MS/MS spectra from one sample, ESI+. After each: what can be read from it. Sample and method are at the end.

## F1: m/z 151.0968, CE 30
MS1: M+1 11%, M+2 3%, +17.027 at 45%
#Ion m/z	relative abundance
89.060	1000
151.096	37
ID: [M+H]+ of C6H14O4, probably Triethylene glycol, OCCOCCOCCO. Likely class: Organooxygen compounds. This scan alone may not settle the call. It comes off at 189 s.
Chance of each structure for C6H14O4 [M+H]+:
Triethylene glycol, OCCOCCOCCO: 0.77
other: 0.23

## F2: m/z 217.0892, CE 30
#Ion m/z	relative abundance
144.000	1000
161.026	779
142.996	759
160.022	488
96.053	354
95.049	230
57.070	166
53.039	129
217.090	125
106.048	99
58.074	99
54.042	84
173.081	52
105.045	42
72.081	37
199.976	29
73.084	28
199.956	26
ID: Reads as magnesium adduct ion (MgC4H16N3O4Na+). It comes off at 190 s.

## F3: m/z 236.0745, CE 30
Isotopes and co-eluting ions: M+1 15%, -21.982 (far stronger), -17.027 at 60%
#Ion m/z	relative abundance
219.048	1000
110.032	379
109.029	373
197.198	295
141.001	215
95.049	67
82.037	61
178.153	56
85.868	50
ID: Fragment formulas: 219.048 C12H11O2S+, 109.029 C6H5O2+. [M+NH4]+ of C12H10O2S, probably Diphenylsulfone, O=S(=O)(c1ccccc1)c1ccccc1. It comes off at 190 s.
Chance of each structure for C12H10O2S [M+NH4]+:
Diphenylsulfone, O=S(=O)(c1ccccc1)c1ccccc1: 0.70
other: 0.30

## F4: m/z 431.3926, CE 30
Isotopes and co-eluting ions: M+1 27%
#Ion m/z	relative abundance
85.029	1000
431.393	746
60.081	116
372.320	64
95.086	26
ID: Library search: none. Formula: undetermined. By mass alone: 85.029 C4H5O2+, 60.081 C3H10N+. Often a marker: 85.029 (the acylcarnitine marker); isomers are possible. It comes off at 190 s.

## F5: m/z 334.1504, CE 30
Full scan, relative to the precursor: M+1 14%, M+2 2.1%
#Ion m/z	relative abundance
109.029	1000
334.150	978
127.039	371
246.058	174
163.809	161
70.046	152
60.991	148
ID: Fragment formulas: 127.039 C6H7O3+, 109.029 C6H5O2+. Tentative composition C14H24NO8+. It comes off at 191 s.
Chance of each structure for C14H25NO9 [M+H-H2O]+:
COC1OC(COC(=O)CNC(=O)OC(C)(C)C)C(O)C(O)C1O: 0.42
other: 0.58

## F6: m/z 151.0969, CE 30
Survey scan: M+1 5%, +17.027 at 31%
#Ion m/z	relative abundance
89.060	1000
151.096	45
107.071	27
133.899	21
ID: Likely formula C6H14O4 ([M+H]+, ion C6H15O4+). It comes off at 192 s.
Chance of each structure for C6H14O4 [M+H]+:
Triethylene glycol, OCCOCCOCCO: 0.41
other: 0.59

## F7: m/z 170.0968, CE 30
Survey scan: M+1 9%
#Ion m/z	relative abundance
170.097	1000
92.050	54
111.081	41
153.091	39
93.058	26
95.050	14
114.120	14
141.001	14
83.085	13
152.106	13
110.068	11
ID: Composition C12H12N+; not identified further. It comes off at 192 s.

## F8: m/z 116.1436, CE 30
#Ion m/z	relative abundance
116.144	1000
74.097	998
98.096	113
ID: Likely formula C7H17N ([M+H]+, ion C7H18N+). Likely class: Organonitrogen compounds. This scan alone may not settle the call. It comes off at 193 s.

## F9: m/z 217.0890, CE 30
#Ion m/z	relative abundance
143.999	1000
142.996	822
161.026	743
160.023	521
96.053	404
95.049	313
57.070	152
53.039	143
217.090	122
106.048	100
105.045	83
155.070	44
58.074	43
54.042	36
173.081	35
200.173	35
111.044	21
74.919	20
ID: Reads as magnesium adduct ion (MgC4H16N3O4Na+). It comes off at 193 s.

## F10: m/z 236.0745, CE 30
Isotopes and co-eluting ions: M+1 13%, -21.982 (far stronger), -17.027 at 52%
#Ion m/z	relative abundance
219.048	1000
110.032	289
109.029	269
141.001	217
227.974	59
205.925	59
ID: Fragments: 219.048 C12H11O2S+, 141.001 C6H5O2S+, 109.029 C6H5O2+. [M+NH4]+ of C12H10O2S, probably Diphenylsulfone, O=S(=O)(c1ccccc1)c1ccccc1. It comes off at 193 s.
Chance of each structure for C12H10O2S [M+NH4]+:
Diphenylsulfone, O=S(=O)(c1ccccc1)c1ccccc1: 0.71
other: 0.29

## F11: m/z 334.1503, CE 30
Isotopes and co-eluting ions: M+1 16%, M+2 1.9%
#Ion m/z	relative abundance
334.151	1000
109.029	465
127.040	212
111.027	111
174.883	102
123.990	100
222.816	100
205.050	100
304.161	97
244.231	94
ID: Tentative composition C14H24NO8+. This scan alone may not settle the call. It comes off at 195 s.

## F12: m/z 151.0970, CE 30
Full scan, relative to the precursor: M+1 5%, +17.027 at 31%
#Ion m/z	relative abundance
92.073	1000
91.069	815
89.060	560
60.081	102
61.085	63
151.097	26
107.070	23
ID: Composition C6H15O4+; not identified further. Some main peaks are unassigned, so the spectrum may be mixed. It comes off at 196 s.

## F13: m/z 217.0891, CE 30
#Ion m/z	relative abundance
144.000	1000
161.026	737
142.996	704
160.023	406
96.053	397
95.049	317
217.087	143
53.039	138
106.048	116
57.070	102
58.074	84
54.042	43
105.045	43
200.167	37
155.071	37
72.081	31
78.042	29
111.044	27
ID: Reads as magnesium adduct ion (MgC4H16N3O4Na+). It comes off at 196 s.

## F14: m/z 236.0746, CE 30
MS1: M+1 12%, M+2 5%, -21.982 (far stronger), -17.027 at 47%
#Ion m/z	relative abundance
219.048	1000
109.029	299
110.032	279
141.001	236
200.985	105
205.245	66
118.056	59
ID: Main product ions: 219.048 C12H11O2S+, 141.001 C6H5O2S+, 109.029 C6H5O2+. [M+NH4]+ of C12H10O2S, probably Diphenylsulfone, O=S(=O)(c1ccccc1)c1ccccc1. It comes off at 196 s.
Chance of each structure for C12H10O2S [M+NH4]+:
Diphenylsulfone, O=S(=O)(c1ccccc1)c1ccccc1: 0.71
other: 0.29

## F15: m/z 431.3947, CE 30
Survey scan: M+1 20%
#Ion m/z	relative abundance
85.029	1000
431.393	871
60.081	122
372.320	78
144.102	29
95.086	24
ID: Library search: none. Formula: undetermined. By mass alone: 85.029 C4H5O2+, 60.081 C3H10N+. Often a marker: 85.029 (the acylcarnitine marker); isomers are possible. It comes off at 197 s.

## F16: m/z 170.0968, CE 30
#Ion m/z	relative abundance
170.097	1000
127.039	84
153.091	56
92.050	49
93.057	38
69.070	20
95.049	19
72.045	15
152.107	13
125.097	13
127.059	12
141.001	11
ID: Composition C12H12N+; not identified further. It comes off at 198 s.

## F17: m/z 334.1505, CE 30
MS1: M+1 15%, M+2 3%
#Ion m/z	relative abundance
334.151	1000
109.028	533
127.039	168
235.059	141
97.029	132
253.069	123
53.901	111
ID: Tentative composition C14H24NO8+. It comes off at 198 s.

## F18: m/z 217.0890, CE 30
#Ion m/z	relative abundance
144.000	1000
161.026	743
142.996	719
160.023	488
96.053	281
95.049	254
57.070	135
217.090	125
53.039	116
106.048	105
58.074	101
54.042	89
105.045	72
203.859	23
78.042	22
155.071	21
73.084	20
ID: Reads as magnesium adduct ion (MgC4H16N3O4Na+). It comes off at 199 s.

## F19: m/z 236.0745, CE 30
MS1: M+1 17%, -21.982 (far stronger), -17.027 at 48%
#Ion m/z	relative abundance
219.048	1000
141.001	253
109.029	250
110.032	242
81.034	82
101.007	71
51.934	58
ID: Fragments: 219.048 C12H11O2S+, 141.001 C6H5O2S+. [M+NH4]+ of C12H10O2S, probably Diphenylsulfone, O=S(=O)(c1ccccc1)c1ccccc1. It comes off at 200 s.
Chance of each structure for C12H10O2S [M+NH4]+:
Diphenylsulfone, O=S(=O)(c1ccccc1)c1ccccc1: 0.72
other: 0.28

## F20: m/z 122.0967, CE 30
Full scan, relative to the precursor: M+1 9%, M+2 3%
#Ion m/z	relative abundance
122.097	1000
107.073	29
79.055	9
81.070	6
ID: Main product ions: 81.070 C6H9+, 79.055 C6H7+. Likely formula C8H11N ([M+H]+, ion C8H12N+). It comes off at 200 s.
Chance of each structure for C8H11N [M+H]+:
2,4-Dimethylaniline, Cc1ccc(N)c(C)c1: 0.36
2,4,6-Trimethylpyridine, Cc1cc(C)nc(C)c1: 0.13
N,N-Dimethylaniline, CN(C)c1ccccc1: 0.08
other: 0.43

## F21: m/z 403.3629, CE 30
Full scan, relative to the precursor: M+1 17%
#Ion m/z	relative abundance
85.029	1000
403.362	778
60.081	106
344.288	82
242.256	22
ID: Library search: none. Formula: undetermined. By mass alone: 85.029 C4H5O2+, 60.081 C3H10N+. Often a marker: 85.029 (the acylcarnitine marker); isomers are possible. It comes off at 200 s.

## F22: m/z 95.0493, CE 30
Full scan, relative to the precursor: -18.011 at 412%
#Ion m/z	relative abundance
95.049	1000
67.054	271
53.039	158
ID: Assigned ions: 67.054 C5H7+, 53.039 C4H5+. Likely formula C6H6O ([M+H]+, ion C6H7O+). It comes off at 202 s.
Chance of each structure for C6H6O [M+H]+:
Phenol, Oc1ccccc1: 0.41
bicyclo[2.2.0]hex-5-en-2-one, O=C1CC2C=CC12: 0.04
other: 0.55

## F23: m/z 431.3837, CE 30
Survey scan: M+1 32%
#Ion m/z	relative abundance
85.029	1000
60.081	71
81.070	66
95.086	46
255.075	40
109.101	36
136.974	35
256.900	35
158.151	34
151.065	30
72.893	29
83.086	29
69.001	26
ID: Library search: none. Formula: undetermined. By mass alone: 85.029 C4H5O2+, 81.070 C6H9+, 60.081 C3H10N+. Often a marker: 85.029 (the acylcarnitine marker); isomers are possible. It comes off at 202 s.

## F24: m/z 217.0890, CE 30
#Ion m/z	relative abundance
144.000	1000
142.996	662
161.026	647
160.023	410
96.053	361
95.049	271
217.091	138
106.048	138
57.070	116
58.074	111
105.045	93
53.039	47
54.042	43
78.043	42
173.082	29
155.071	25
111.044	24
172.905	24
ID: Reads as magnesium adduct ion (MgC4H16N3O4Na+). It comes off at 203 s.

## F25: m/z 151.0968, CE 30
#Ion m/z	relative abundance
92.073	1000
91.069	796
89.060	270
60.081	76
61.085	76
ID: Composition C6H15O4+; not identified further. Some main peaks are unassigned, so the spectrum may be mixed. The spectrum may be mixed. It comes off at 203 s.

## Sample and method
Source: Homo sapiens
MS platform: Thermo Q Exactive Plus Orbitrap
Study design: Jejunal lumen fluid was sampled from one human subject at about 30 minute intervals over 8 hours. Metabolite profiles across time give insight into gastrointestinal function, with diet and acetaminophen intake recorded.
Material: jejunum lumen supernatant
Time: time point 1
Method: HILIC, positive mode
Sample metadata: factor: Time point 1
Dataset: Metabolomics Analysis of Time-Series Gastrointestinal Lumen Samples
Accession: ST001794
